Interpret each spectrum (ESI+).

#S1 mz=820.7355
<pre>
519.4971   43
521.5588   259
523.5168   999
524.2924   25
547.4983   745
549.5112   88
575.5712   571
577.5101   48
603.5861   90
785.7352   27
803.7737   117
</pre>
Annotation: The ion is C51H98NO6+. A better scan would help confirm this. Eluted at 27.3 min.

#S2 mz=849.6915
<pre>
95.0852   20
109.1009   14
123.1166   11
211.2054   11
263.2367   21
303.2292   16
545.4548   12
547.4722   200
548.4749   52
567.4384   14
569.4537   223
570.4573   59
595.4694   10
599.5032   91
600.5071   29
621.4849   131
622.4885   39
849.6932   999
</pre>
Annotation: Tentative composition C53H94NaO6+. Eluted at 26.8 min.
Peak assignments: 849.6932 C53H94NaO6+ precursor; 621.4849 C39H66NaO4+; 599.5032 C39H67O4+; 547.4722 C35H63O4+; 303.2292 C18H32NaO2+; 263.2367 C18H31O+; 211.2054 C14H27O+; 123.1166 C9H15+; 109.1009 C8H13+; 95.0852 C7H11+

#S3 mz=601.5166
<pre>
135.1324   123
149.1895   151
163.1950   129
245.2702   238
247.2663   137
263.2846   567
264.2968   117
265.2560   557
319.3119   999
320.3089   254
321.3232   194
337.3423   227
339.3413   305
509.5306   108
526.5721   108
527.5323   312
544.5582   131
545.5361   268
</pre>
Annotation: Tentative composition C39H69O4+. A better scan would help confirm this. Eluted at 27.3 min.

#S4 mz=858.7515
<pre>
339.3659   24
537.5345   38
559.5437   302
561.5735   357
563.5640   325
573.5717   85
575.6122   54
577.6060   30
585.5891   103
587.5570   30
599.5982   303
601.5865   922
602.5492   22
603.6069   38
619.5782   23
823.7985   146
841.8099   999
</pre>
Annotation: Tentative composition C54H100NO6+. Eluted at 27.2 min.

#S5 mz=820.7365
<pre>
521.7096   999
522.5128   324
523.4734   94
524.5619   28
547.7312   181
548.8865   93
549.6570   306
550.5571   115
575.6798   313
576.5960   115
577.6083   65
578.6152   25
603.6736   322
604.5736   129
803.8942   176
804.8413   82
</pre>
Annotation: Tentative composition C51H98NO6+. Eluted at 27.2 min.

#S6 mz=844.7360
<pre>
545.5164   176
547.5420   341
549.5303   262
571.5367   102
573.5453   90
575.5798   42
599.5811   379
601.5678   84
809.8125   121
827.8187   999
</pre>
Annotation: The ion is C53H98NO6+. A better scan would help confirm this. Eluted at 26.9 min.

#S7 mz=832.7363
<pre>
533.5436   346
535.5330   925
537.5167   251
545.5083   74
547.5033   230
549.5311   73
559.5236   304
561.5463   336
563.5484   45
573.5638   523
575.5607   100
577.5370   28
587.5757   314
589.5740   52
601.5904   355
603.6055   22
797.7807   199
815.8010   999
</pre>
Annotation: Tentative composition C52H98NO6+. Eluted at 27.0 min.

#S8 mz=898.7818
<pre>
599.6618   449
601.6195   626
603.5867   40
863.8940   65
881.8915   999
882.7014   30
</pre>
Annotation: Tentative composition C57H104NO6+. A better scan would help confirm this. Eluted at 27.3 min.

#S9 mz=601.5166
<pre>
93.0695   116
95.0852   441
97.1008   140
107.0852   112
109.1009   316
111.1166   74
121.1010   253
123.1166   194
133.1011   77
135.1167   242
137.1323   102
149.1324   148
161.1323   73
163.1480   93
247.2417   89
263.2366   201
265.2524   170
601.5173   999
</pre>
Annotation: Tentative composition C39H69O4+. Estimated probability 0.85. Eluted at 27.3 min.
Peak assignments: 601.5173 C39H69O4+ precursor; 265.2524 C18H33O+; 263.2366 C18H31O+; 247.2417 C18H31+; 163.1480 C12H19+; 161.1323 C12H17+; 149.1324 C11H17+; 137.1323 C10H17+; 135.1167 C10H15+; 133.1011 C10H13+; 123.1166 C9H15+; 121.1010 C9H13+; 111.1166 C8H15+; 109.1009 C8H13+; 107.0852 C8H11+; 97.1008 C7H13+; 95.0852 C7H11+; 93.0695 C7H9+

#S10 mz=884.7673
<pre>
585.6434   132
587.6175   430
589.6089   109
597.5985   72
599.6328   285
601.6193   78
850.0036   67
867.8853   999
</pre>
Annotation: Tentative composition C56H102NO6+. Some main peaks are unassigned, so the spectrum may be mixed. Eluted at 27.1 min.

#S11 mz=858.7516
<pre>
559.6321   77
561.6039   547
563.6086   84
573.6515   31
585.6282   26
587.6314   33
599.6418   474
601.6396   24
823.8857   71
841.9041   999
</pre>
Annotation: The ion is C54H100NO6+. A better scan would help confirm this. Eluted at 27.1 min.

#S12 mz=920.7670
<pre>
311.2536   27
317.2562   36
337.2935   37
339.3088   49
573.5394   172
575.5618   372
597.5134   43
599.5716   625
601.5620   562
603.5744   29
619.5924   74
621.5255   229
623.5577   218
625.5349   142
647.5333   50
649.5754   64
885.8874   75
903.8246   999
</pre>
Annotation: Tentative composition C59H102NO6+. Eluted at 26.9 min.

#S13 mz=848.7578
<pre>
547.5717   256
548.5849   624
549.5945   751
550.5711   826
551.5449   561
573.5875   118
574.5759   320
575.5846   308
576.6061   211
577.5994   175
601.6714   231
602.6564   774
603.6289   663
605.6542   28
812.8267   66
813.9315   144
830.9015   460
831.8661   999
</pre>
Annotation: Tentative composition C53H100NO6+. What was isolated is the M+2 isotope of that ion. Eluted at 27.3 min.

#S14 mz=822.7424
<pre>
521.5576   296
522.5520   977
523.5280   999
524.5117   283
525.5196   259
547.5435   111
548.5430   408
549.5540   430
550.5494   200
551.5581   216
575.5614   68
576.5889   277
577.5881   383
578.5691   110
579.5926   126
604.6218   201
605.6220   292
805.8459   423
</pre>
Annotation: Tentative composition C51H98NO6+. What was isolated is the M+2 isotope of that ion. Eluted at 27.2 min.

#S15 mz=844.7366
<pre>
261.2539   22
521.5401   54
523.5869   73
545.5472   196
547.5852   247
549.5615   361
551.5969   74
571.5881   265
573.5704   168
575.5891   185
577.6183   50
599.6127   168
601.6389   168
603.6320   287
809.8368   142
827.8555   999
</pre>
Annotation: Tentative composition C53H98NO6+. Eluted at 27.1 min.

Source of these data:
Sample origin: Homo sapiens
Mass spectrometer: LTQ Velos ETD
Run details: method: LC-MS/MS lipidomics positive mode; material: blood plasma; clinical group: reference population, no known metabolic disease
Data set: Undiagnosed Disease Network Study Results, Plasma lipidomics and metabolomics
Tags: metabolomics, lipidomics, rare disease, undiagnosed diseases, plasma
